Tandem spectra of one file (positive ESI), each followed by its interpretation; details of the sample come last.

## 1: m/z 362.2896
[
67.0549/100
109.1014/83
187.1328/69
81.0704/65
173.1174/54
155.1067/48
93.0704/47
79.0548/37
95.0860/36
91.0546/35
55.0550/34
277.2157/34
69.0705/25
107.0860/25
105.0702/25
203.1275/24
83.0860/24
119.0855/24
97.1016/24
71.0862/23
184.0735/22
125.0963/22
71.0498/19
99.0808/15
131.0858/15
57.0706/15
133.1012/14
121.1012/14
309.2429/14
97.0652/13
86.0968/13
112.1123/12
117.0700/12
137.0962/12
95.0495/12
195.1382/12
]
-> Ion C19H40NO5+, likely [M+NH4]+ of C19H36O5; structure open. Class: Fatty Acyls. Confidence 0.97. Retention time: 161 s.
Fragment ions: m/z 309.2429 C19H33O3+ (2 H2O + NH3 lost); m/z 277.2157 C18H29O2+ (CH11NO3 lost); m/z 203.1275 C10H19O4+ (C9H21NO lost); m/z 195.1382 C12H19O2+ (C7H21NO3 lost); m/z 187.1328 C10H19O3+ (C9H21NO2 lost); m/z 173.1174 C9H17O3+ (C10H23NO2 lost); m/z 155.1067 C9H15O2+; m/z 137.0962 C9H13O+; m/z 133.1012 C10H13+; m/z 131.0858 C10H11+; m/z 125.0963 C8H13O+; m/z 121.1012 C9H13+; m/z 119.0855 C9H11+; m/z 117.0700 C9H9+; m/z 109.1014 C8H13+; m/z 107.0860 C8H11+; m/z 105.0702 C8H9+; m/z 99.0808 C6H11O+; m/z 97.1016 C7H13+; m/z 97.0652 C6H9O+; m/z 95.0860 C7H11+; m/z 95.0495 C6H7O+; m/z 93.0704 C7H9+; m/z 91.0546 C7H7+; m/z 83.0860 C6H11+; m/z 81.0704 C6H9+; m/z 79.0548 C6H7+; m/z 71.0862 C5H11+; m/z 71.0498 C4H7O+; m/z 69.0705 C5H9+; m/z 67.0549 C5H7+; m/z 57.0706 C4H9+; m/z 55.0550 C4H7+

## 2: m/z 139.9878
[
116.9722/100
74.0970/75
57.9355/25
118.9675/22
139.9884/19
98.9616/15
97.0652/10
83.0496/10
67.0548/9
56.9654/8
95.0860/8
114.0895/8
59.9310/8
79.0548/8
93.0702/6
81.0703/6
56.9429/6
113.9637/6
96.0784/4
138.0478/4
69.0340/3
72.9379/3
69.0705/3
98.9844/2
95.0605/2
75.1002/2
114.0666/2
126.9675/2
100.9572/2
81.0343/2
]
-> Reads as inorganic or metal-containing ion. Confidence 0.80. Retention time: 164 s.

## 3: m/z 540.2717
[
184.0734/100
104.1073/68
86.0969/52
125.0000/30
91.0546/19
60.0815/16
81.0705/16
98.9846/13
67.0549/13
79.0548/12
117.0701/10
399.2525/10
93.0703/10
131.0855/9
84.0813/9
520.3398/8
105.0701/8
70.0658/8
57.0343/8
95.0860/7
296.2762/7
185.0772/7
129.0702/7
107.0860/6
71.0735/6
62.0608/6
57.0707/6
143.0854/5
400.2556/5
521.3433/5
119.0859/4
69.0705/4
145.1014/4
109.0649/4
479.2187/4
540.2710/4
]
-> Tentative formulas, best first: C27H43NO8P+, score 0.70. If right, neutral C27H42NO8P, [M+H]+. Assuming C27H43NO8P+: assigned ions: 479.2187 C25H36O7P+, 184.0734 C5H15NO4P+, 145.1014 C11H13+, 143.0854 C11H11+, 131.0855 C10H11+, 129.0702 C10H9+, 125.0000 C2H6O4P+, 119.0859 C9H11+, 117.0701 C9H9+, 109.0649 C7H9O+, 107.0860 C8H11+, 105.0701 C8H9+, 104.1073 C5H14NO+, 98.9846 H4O4P+, 95.0860 C7H11+, 93.0703 C7H9+, 91.0546 C7H7+, 86.0969 C5H12N+, 84.0813 C5H10N+, 81.0705 C6H9+, 79.0548 C6H7+, 70.0658 C4H8N+, 69.0705 C5H9+, 67.0549 C5H7+, 62.0608 C2H8NO+, 60.0815 C3H10N+, 57.0707 C4H9+, 57.0343 C3H5O+. Retention time: 160 s.

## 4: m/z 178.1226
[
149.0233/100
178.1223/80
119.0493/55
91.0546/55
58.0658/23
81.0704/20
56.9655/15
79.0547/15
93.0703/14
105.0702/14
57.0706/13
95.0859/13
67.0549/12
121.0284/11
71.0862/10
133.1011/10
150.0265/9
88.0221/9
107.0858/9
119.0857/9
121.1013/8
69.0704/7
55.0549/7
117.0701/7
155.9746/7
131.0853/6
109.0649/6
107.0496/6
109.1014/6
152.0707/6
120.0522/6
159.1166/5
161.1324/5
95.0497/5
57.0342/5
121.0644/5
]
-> Ion C11H16NO+, likely [M]+ of C11H16NO; structure open. Confidence 0.84. Retention time: 165 s.
Candidates for C11H16NO [M]+, with the chance of each: (2-formylphenyl)methyl-trimethylazanium, C[N+](C)(C)Cc1ccccc1C=O 0.30; (3-formylphenyl)methyl-trimethylazanium, C[N+](C)(C)Cc1cccc(C=O)c1 0.25; trimethyl(phenacyl)azanium, C[N+](C)(C)CC(=O)c1ccccc1 0.09; other 0.36
Fragment ions: m/z 178.1223 C11H16NO+ (precursor); m/z 133.1011 C10H13+ (CH3NO lost); m/z 131.0853 C10H11+ (CH5NO lost); m/z 121.1013 C9H13+ (C2H3NO lost); m/z 121.0644 C8H9O+ (C3H7N lost); m/z 119.0857 C9H11+ (C2H5NO lost); m/z 119.0493 C8H7O+ (C3H9N lost); m/z 117.0701 C9H9+ (C2H7NO lost); m/z 109.1014 C8H13+ (C3H3NO lost); m/z 109.0649 C7H9O+ (C4H7N lost); m/z 107.0858 C8H11+ (C3H5NO lost); m/z 107.0496 C7H7O+ (C4H9N lost); m/z 105.0702 C8H9+ (C3H7NO lost); m/z 95.0859 C7H11+ (C4H5NO lost); m/z 95.0497 C6H7O+ (C5H9N lost); m/z 93.0703 C7H9+ (C4H7NO lost); m/z 91.0546 C7H7+ (C4H9NO lost); m/z 81.0704 C6H9+ (C5H7NO lost); m/z 79.0547 C6H7+ (C5H9NO lost); m/z 71.0862 C5H11+ (C6H5NO lost); m/z 69.0704 C5H9+ (C6H7NO lost); m/z 67.0549 C5H7+ (C6H9NO lost); m/z 58.0658 C3H8N+ (C8H8O lost); m/z 57.0706 C4H9+ (C7H7NO lost); m/z 57.0342 C3H5O+ (C8H11N lost); m/z 55.0549 C4H7+ (C7H9NO lost)

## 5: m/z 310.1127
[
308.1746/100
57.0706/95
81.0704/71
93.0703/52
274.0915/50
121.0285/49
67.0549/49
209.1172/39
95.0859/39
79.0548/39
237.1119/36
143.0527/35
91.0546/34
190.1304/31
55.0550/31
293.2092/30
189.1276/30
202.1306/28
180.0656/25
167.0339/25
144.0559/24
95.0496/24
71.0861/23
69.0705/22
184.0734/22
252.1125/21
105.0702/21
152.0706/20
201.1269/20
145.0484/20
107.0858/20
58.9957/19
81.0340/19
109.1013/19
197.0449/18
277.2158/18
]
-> Ion formula C11H20NO9+; adduct and structure open. A better scan would help confirm this. Confidence 0.98. Retention time: 163 s.
Fragment ions: m/z 197.0449 C9H9O5+ (C2H11NO4 lost); m/z 184.0734 C9H12O4+•; m/z 180.0656 C9H10NO3+ (C2H10O6 lost); m/z 167.0339 C8H7O4+ (C3H13NO5 lost); m/z 152.0706 C8H10NO2+ (C3H10O7 lost); m/z 121.0285 C7H5O2+ (C4H15NO7 lost); m/z 109.1013 C8H13+; m/z 107.0858 C8H11+; m/z 105.0702 C8H9+; m/z 95.0859 C7H11+; m/z 95.0496 C6H7O+; m/z 93.0703 C7H9+; m/z 91.0546 C7H7+; m/z 81.0704 C6H9+; m/z 81.0340 C5H5O+; m/z 79.0548 C6H7+; m/z 71.0861 C5H11+; m/z 69.0705 C5H9+; m/z 67.0549 C5H7+; m/z 57.0706 C4H9+; m/z 55.0550 C4H7+

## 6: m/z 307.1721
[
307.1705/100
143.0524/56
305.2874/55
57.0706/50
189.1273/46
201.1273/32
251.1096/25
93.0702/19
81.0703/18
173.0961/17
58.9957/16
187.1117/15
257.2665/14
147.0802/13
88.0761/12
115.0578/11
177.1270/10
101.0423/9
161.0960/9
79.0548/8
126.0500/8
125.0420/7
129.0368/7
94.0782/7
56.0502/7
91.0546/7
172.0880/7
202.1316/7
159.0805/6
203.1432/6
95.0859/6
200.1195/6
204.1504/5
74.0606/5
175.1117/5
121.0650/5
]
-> Neutral losses: C4H8 to 251.1096. Small ions: 95.0859 C7H11+, 93.0702 C7H9+, 91.0546 C7H7+, 88.0761 C4H10NO+, 81.0703 C6H9+, 79.0548 C6H7+, 74.0606 C3H8NO+, 57.0706 C4H9+, 56.0502 C3H6N+. Retention time: 163 s.

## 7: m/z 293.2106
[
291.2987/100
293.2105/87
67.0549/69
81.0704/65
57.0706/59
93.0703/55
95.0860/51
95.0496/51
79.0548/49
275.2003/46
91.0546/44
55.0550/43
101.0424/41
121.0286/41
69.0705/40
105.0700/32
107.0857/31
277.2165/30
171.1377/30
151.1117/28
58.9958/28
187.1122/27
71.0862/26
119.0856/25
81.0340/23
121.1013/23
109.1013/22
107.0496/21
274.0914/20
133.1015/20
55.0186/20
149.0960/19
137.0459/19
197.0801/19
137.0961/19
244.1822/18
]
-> Ion C18H29O3+, likely [M+H]+ of C18H28O3; structure open. Confidence 0.90. Retention time: 161 s.
Fragment ions: m/z 293.2105 C18H29O3+ (precursor); m/z 275.2003 C18H27O2+ (H2O lost); m/z 244.1822 C17H24O+•; m/z 171.1377 C10H19O2+ (C8H10O lost); m/z 151.1117 C10H15O+ (C8H14O2 lost); m/z 149.0960 C10H13O+ (C8H16O2 lost); m/z 137.0961 C9H13O+ (C9H16O2 lost); m/z 133.1015 C10H13+ (C8H16O3 lost); m/z 121.1013 C9H13+ (C9H16O3 lost); m/z 121.0286 C7H5O2+ (C11H24O lost); m/z 119.0856 C9H11+ (C9H18O3 lost); m/z 109.1013 C8H13+ (C10H16O3 lost); m/z 107.0857 C8H11+ (C10H18O3 lost); m/z 107.0496 C7H7O+ (C11H22O2 lost); m/z 105.0700 C8H9+ (C10H20O3 lost); m/z 95.0860 C7H11+ (C11H18O3 lost); m/z 95.0496 C6H7O+ (C12H22O2 lost); m/z 93.0703 C7H9+; m/z 91.0546 C7H7+; m/z 81.0704 C6H9+; m/z 81.0340 C5H5O+; m/z 79.0548 C6H7+; m/z 71.0862 C5H11+; m/z 69.0705 C5H9+; m/z 67.0549 C5H7+; m/z 57.0706 C4H9+; m/z 55.0550 C4H7+; m/z 55.0186 C3H3O+

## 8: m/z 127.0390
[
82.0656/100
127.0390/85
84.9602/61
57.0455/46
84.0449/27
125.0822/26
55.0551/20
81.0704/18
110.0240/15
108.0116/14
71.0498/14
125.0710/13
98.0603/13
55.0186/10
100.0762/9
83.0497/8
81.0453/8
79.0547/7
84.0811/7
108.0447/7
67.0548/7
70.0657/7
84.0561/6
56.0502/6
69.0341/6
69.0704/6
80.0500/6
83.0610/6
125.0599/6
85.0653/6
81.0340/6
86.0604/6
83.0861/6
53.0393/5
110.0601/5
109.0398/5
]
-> Ion formula C6H7O3+; adduct and structure open. A better scan would help confirm this. Some main peaks are unassigned, so the spectrum may be mixed. Retention time: 161 s.

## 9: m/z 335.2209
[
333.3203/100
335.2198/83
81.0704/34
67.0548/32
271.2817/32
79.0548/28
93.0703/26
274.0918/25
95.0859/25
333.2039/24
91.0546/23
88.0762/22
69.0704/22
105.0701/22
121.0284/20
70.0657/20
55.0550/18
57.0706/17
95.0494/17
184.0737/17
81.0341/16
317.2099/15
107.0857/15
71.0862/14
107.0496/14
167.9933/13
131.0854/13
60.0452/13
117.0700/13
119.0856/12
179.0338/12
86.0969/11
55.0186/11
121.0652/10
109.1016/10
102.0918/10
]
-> Small ions: 131.0854 C10H11+, 121.0652 C8H9O+, 119.0856 C9H11+, 117.0700 C9H9+, 109.1016 C8H13+, 107.0857 C8H11+, 107.0496 C7H7O+, 105.0701 C8H9+, 102.0918 C5H12NO+, 95.0859 C7H11+, 95.0494 C6H7O+, 93.0703 C7H9+, 91.0546 C7H7+, 88.0762 C4H10NO+, 86.0969 C5H12N+, 81.0704 C6H9+, 81.0341 C5H5O+, 79.0548 C6H7+, 71.0862 C5H11+, 70.0657 C4H8N+, 69.0704 C5H9+, 67.0548 C5H7+, 60.0452 C2H6NO+, 57.0706 C4H9+, 55.0550 C4H7+, 55.0186 C3H3O+. Commonly read as 91.0546 (benzyl or tropylium), 70.0657 (proline immonium), though other structures fit. Retention time: 162 s.

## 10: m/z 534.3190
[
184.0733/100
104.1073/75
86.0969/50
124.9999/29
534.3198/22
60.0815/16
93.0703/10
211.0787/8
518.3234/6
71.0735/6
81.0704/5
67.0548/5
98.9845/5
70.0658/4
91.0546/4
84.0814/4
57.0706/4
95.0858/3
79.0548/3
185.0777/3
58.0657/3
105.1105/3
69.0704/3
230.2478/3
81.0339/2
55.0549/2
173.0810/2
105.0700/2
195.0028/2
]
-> Probably PC 18:2, C26H48NO8P, as [M+H]+. Confidence 0.84. Retention time: 160 s.
Fragment ions: m/z 534.3198 C26H49NO8P+ (precursor); m/z 184.0733 C5H15NO4P+; m/z 124.9999 C2H6O4P+; m/z 104.1073 C5H14NO+; m/z 98.9845 H4O4P+; m/z 93.0703 C7H9+; m/z 91.0546 C7H7+; m/z 86.0969 C5H12N+; m/z 81.0704 C6H9+; m/z 70.0658 C4H8N+; m/z 67.0548 C5H7+; m/z 60.0815 C3H10N+

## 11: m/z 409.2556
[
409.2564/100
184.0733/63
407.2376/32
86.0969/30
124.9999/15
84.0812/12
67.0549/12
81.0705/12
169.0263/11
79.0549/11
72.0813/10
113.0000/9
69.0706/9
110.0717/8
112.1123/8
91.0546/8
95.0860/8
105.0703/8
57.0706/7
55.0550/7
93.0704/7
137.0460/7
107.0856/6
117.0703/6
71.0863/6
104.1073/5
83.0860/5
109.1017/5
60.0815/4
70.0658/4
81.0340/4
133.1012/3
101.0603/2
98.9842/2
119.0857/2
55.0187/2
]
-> Small ions: 117.0703 C9H9+, 112.1123 C7H14N+, 110.0717 C5H8N3+, 109.1017 C8H13+, 107.0856 C8H11+, 105.0703 C8H9+, 104.1073 C5H14NO+, 95.0860 C7H11+, 93.0704 C7H9+, 91.0546 C7H7+, 86.0969 C5H12N+, 84.0812 C5H10N+, 83.0860 C6H11+, 81.0705 C6H9+, 81.0340 C5H5O+, 79.0549 C6H7+, 72.0813 C4H10N+, 71.0863 C5H11+, 70.0658 C4H8N+, 69.0706 C5H9+, 67.0549 C5H7+, 60.0815 C3H10N+, 57.0706 C4H9+, 55.0550 C4H7+. Commonly read as 84.0812 (lysine or pipecolate immonium), though other structures fit. Retention time: 163 s.

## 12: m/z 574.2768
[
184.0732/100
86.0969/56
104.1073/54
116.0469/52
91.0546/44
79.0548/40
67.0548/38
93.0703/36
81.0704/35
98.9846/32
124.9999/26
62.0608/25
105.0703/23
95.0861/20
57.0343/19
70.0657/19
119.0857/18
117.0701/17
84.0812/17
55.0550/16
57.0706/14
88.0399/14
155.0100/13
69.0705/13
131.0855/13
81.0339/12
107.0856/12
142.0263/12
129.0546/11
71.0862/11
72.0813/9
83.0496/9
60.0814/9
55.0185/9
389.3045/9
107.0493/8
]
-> Small ions: 131.0855 C10H11+, 119.0857 C9H11+, 117.0701 C9H9+, 107.0856 C8H11+, 107.0493 C7H7O+, 105.0703 C8H9+, 104.1073 C5H14NO+, 95.0861 C7H11+, 93.0703 C7H9+, 91.0546 C7H7+, 88.0399 C3H6NO2+, 86.0969 C5H12N+, 84.0812 C5H10N+, 83.0496 C5H7O+, 81.0704 C6H9+, 81.0339 C5H5O+, 79.0548 C6H7+, 72.0813 C4H10N+, 71.0862 C5H11+, 70.0657 C4H8N+, 69.0705 C5H9+, 67.0548 C5H7+, 62.0608 C2H8NO+, 60.0814 C3H10N+, 57.0706 C4H9+, 57.0343 C3H5O+, 55.0550 C4H7+, 55.0185 C3H3O+. Commonly read as 104.1073 (choline), 91.0546 (benzyl or tropylium), 84.0812 (lysine or pipecolate immonium), though other structures fit. Tentative formulas, best first: C27H45NO10P+, score 0.29. Retention time: 165 s.

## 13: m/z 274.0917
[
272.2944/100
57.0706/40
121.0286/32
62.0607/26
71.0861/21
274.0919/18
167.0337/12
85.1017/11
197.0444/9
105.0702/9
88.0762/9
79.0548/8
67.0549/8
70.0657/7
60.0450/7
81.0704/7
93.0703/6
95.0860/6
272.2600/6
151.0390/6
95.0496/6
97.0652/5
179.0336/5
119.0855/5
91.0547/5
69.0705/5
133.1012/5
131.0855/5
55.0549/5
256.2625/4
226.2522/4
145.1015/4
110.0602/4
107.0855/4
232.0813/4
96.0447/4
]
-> Ion formula C11H16NO7+; adduct and structure open. Confidence 1.00. Retention time: 164 s.
Candidates, with the chance of each: 5-N-Acetyl-2-deoxy-2,3-didehydro-neuraminic acid, CC(=O)NC1C(O)C=C(C(=O)O)OC1C(O)C(O)CO as [M+H-H2O]+ 0.30; N-acetylneuraminate, CC(=O)NC1C(O)CC(O)(C(=O)O)OC1C(O)C(O)CO as [M+H-2H2O]+ 0.30; CC(=O)NC1C2CC(O)(OC1C(O)C(O)CO)C(=O)O2 as [M+H-H2O]+ 0.05; other 0.35
Fragment ions: m/z 274.0919 C11H16NO7+ (precursor); m/z 197.0444 C9H9O5+ (C2H7NO2 lost); m/z 179.0336 C9H7O4+ (C2H9NO3 lost); m/z 167.0337 C8H7O4+ (C3H9NO3 lost); m/z 151.0390 C8H7O3+ (C3H9NO4 lost); m/z 133.1012 C10H13+ (CH3NO7 lost); m/z 131.0855 C10H11+ (CH5NO7 lost); m/z 121.0286 C7H5O2+ (C4H11NO5 lost); m/z 119.0855 C9H11+ (C2H5NO7 lost); m/z 105.0702 C8H9+ (C3H7NO7 lost); m/z 97.0652 C6H9O+ (C5H7NO6 lost); m/z 95.0860 C7H11+ (C4H5NO7 lost); m/z 95.0496 C6H7O+ (C5H9NO6 lost); m/z 93.0703 C7H9+ (C4H7NO7 lost); m/z 91.0547 C7H7+ (C4H9NO7 lost); m/z 88.0762 C4H10NO+ (C7H6O6 lost); m/z 85.1017 C6H13+ (C5H3NO7 lost); m/z 81.0704 C6H9+ (C5H7NO7 lost); m/z 79.0548 C6H7+ (C5H9NO7 lost); m/z 71.0861 C5H11+; m/z 70.0657 C4H8N+; m/z 69.0705 C5H9+; m/z 67.0549 C5H7+; m/z 62.0607 C2H8NO+; m/z 60.0450 C2H6NO+; m/z 57.0706 C4H9+; m/z 55.0549 C4H7+

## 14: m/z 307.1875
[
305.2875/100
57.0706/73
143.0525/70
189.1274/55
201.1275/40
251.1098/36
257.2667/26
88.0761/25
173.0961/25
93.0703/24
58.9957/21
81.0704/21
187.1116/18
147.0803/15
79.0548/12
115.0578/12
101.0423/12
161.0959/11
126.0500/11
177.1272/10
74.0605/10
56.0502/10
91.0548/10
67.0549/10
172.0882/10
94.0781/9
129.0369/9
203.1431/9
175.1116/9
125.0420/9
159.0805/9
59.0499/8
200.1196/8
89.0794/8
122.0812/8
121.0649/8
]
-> Ion formula C16H28NaO4+; adduct and structure open. A better scan would help confirm this. Retention time: 162 s.

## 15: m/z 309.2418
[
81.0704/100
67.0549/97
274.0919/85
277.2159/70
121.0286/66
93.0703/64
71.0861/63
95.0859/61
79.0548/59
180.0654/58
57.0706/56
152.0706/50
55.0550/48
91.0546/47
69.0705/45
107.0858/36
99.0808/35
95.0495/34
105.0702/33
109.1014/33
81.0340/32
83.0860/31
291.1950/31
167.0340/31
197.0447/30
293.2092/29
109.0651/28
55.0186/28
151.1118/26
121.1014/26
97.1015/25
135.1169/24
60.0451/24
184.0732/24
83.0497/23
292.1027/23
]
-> Tentatively the lipid FA 18:3;O methyl ester (C19H32O3, [M+H]+). Confidence 0.59. Retention time: 161 s.
Fragment ions: m/z 277.2159 C18H29O2+ (CH4O lost); m/z 151.1118 C10H15O+ (C9H18O2 lost); m/z 135.1169 C10H15+ (C9H18O3 lost); m/z 121.1014 C9H13+ (C10H20O3 lost); m/z 121.0286 C7H5O2+ (C12H28O lost); m/z 109.1014 C8H13+; m/z 109.0651 C7H9O+; m/z 107.0858 C8H11+; m/z 105.0702 C8H9+; m/z 99.0808 C6H11O+; m/z 97.1015 C7H13+; m/z 95.0859 C7H11+; m/z 95.0495 C6H7O+; m/z 93.0703 C7H9+; m/z 91.0546 C7H7+; m/z 83.0860 C6H11+; m/z 83.0497 C5H7O+; m/z 81.0704 C6H9+; m/z 81.0340 C5H5O+; m/z 79.0548 C6H7+; m/z 71.0861 C5H11+; m/z 69.0705 C5H9+; m/z 67.0549 C5H7+; m/z 57.0706 C4H9+; m/z 55.0550 C4H7+; m/z 55.0186 C3H3O+

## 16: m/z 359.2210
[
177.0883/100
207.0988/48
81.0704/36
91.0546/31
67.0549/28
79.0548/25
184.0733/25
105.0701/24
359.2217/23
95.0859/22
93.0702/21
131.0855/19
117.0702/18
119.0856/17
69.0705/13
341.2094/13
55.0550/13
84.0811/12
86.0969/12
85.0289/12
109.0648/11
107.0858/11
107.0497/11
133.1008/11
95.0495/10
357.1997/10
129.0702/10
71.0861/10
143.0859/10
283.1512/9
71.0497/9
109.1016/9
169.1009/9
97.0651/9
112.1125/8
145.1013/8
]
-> Small ions: 169.1009 C13H13+, 145.1013 C11H13+, 143.0859 C11H11+, 133.1008 C10H13+, 131.0855 C10H11+, 129.0702 C10H9+, 119.0856 C9H11+, 117.0702 C9H9+, 112.1125 C7H14N+, 109.1016 C8H13+, 107.0858 C8H11+, 107.0497 C7H7O+, 105.0701 C8H9+, 97.0651 C6H9O+, 95.0859 C7H11+, 95.0495 C6H7O+, 93.0702 C7H9+, 91.0546 C7H7+, 86.0969 C5H12N+, 85.0289 C4H5O2+, 84.0811 C5H10N+, 81.0704 C6H9+, 79.0548 C6H7+, 71.0861 C5H11+, 71.0497 C4H7O+, 69.0705 C5H9+, 67.0549 C5H7+, 55.0550 C4H7+. Commonly read as 91.0546 (benzyl or tropylium), though other structures fit. Retention time: 162 s.

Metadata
Sample origin: Mus musculus
Acquired on: Q Exactive
Method: C8 column, positive mode, Q Exactive
Extract: methanol-water (1:1)
Material: heart slices
Latitude and longitude as deposited: 35.19 N, 97.44 W
Title: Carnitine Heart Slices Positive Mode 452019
